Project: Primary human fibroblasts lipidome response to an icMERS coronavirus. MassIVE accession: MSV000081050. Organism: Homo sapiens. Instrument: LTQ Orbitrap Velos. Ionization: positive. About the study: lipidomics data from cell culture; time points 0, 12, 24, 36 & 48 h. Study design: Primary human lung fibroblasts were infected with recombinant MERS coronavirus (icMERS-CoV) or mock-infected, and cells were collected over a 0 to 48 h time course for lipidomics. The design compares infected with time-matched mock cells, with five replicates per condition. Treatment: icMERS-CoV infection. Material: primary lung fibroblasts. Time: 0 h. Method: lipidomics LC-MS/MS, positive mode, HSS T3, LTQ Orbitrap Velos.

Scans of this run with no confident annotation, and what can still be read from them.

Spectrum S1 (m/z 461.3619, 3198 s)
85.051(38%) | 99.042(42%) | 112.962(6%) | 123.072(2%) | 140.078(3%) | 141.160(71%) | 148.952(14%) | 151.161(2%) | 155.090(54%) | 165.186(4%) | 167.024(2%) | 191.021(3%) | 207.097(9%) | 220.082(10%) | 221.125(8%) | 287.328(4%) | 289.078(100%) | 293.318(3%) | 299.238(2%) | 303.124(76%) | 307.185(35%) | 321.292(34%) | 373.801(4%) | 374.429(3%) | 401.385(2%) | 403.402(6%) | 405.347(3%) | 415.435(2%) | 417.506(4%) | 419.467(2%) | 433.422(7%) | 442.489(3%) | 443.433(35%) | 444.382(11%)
Composition C29H49O4+; not identified further. A better scan would help confirm this. Some main peaks are unassigned, so the spectrum may be mixed.

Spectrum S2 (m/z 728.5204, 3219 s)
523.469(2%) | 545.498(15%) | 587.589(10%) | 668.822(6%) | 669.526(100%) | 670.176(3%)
Composition C38H76NNaO8P+; not identified further. A better scan would help confirm this.

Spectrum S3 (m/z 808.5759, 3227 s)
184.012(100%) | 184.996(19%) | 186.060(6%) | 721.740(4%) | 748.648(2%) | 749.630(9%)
Best ion formula, uncertain: C46H81NO8P+. The selected precursor is its M+2 isotope peak. (p = 0.64)

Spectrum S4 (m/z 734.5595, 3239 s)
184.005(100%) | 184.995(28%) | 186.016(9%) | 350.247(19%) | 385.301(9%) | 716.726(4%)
Tentative formulas, best first: C40H82NO6P2+, score 0.25.

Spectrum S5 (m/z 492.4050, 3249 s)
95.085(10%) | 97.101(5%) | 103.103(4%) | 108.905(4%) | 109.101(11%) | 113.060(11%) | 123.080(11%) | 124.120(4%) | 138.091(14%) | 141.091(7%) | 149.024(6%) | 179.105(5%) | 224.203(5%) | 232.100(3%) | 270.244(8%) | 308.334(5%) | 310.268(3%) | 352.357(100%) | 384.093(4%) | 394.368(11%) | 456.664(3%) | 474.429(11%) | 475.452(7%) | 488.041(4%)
Best ion formula, uncertain: C30H54NO4+. (p = 0.61).
Assigned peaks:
  m/z 95.085 C7H11+
  m/z 97.101 C7H13+
  m/z 109.101 C8H13+
  m/z 113.060 C6H9O2+
  m/z 123.080 C8H11O+
  m/z 138.091 C8H12NO+
  m/z 141.091 C8H13O2+
  m/z 270.244 C16H32NO2+
  m/z 352.357 C23H46NO+ (C7H8O3 lost)
  m/z 394.368 C25H48NO2+ (C5H6O2 lost)

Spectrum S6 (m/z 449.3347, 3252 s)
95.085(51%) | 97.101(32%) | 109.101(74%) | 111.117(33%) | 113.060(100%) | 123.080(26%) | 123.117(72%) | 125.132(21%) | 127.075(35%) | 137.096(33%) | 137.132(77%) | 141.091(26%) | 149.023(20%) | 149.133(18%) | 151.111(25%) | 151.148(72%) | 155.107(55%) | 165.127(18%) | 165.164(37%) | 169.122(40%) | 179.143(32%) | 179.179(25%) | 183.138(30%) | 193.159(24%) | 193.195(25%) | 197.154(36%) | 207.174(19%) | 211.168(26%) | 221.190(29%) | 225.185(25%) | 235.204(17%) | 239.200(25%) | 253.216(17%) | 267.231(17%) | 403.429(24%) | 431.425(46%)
By mass alone: 169.122 C10H17O2+, 165.164 C12H21+, 165.127 C11H17O+, 155.107 C9H15O2+, 151.148 C11H19+, 151.111 C10H15O+, 149.133 C11H17+, 141.091 C8H13O2+, 137.132 C10H17+, 137.096 C9H13O+, 127.075 C7H11O2+, 125.132 C9H17+, 123.117 C9H15+, 123.080 C8H11O+, 113.060 C6H9O2+, 111.117 C8H15+, 109.101 C8H13+, 97.101 C7H13+, 95.085 C7H11+.

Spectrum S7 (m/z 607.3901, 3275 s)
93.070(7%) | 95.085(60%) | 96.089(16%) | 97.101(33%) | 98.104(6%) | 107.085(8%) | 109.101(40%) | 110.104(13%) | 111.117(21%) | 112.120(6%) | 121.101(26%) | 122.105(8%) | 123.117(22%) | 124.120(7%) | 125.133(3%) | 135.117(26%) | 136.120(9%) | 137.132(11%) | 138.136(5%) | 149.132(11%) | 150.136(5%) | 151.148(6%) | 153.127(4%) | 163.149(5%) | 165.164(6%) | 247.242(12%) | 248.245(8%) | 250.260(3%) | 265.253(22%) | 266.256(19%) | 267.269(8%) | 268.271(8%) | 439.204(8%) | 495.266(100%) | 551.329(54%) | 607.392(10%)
Likely formula C38H55O4P ([M+H]+, ion C38H56O4P+). (p = 0.80).
Assigned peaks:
  m/z 93.070 C7H9+
  m/z 95.085 C7H11+
  m/z 97.101 C7H13+
  m/z 107.085 C8H11+
  m/z 109.101 C8H13+
  m/z 111.117 C8H15+
  m/z 121.101 C9H13+
  m/z 123.117 C9H15+
  m/z 135.117 C10H15+
  m/z 137.132 C10H17+
  m/z 149.132 C11H17+
  m/z 151.148 C11H19+
  m/z 153.127 C10H17O+
  m/z 163.149 C12H19+
  m/z 165.164 C12H21+
  m/z 247.242 C18H31+
  m/z 265.253 C18H33O+
  m/z 439.204 C26H32O4P+ (C12H24 lost)
  m/z 495.266 C30H40O4P+ (C8H16 lost)
  m/z 551.329 C34H48O4P+ (C4H8 lost)
  m/z 607.392 precursor
Candidates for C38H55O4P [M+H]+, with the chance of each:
  0.15 CC(C)(C)c1ccc(OP(=O)(Oc2ccc(C(C)(C)C)cc2C(C)(C)C)Oc2ccc(C(C)(C)C)cc2C(C)(C)C)cc1 (in silico)
  0.06 (2-tert-butylphenyl) bis(2,4-ditert-butylphenyl) phosphate, CC(C)(C)c1ccc(OP(=O)(Oc2ccccc2C(C)(C)C)Oc2ccc(C(C)(C)C)cc2C(C)(C)C)c(C(C)(C)C)c1
  0.79 other

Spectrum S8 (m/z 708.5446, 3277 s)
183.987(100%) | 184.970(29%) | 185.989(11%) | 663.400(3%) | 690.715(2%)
Tentative formulas, best first: C38H80NO6P2+, score 0.18.
